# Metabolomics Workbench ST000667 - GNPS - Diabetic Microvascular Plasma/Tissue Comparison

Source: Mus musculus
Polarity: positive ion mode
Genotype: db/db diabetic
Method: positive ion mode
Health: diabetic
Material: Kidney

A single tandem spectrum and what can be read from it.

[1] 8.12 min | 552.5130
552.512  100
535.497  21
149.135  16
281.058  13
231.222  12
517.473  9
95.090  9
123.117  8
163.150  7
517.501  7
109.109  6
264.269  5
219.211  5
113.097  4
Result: Small ions: 123.117 C9H15+. Formula: undetermined. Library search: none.
